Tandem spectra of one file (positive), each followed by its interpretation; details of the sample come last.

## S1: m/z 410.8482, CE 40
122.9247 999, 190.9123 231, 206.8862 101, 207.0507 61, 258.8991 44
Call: Reads as inorganic or metal-containing ion. Retention 0.6 min.

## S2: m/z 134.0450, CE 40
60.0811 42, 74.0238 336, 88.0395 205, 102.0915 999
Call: Ion formula C4H8NO4+; adduct and structure open. Much of the strong signal is not assigned to this ion. Retention 0.7 min.

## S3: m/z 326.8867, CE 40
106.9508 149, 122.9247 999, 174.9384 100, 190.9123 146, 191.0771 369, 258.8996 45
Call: Reads as inorganic or metal-containing ion. Retention 0.6 min.

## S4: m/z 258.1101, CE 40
60.0811 54 C3H10N+, 86.0966 159 C5H12N+, 104.1071 999 C5H14NO+, 125.0000 246 C4H6KO2+, 184.0737 129 C7H15KNO2+ (loss of C3H6O2), 258.1102 356 C10H21KNO4+ precursor
Call: Tentative composition C10H21KNO4+. This ion alone may not settle the call. Retention 0.6 min.

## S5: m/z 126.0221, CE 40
108.0116 625 C2H6NO2S+ (loss of H2O), 108.9956 33 C2H5O3S+ (loss of NH3), 126.0222 999 C2H8NO3S+ precursor
Call: [M+H]+ of C2H7NO3S; best candidate, uncertain: Taurine, NCCS(=O)(=O)O. Class: Organic sulfonic acids and derivatives. Retention 0.6 min.
Structure candidates for C2H7NO3S [M+H]+, most likely first: Taurine, NCCS(=O)(=O)O (58%); N-(hydroxymethyl)methanesulfonamide, CS(=O)(=O)NCO (3%); not listed (39%)

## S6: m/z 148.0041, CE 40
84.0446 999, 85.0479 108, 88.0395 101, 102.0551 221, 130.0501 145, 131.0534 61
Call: Ion formula C2H7NNaO3S+; adduct and structure open. This scan alone may not settle the call. Much of the strong signal is not assigned to this ion. Retention 0.6 min.

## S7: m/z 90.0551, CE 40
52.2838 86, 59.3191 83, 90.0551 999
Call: Ion formula C3H8NO2+; adduct and structure open. This scan alone may not settle the call. Retention 0.6 min.

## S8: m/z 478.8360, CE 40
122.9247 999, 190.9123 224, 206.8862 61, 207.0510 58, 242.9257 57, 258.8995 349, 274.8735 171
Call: Reads as inorganic or metal-containing ion. Retention 0.6 min.

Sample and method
Species: Mus musculus
Acquired on: Thermo Q Exactive HF hybrid Orbitrap
This injection: method: positive mode, BEH C18; genotype: wild type; material: brown adipose tissue; treatment: room temperature control 23 C; time: 2 days
Project: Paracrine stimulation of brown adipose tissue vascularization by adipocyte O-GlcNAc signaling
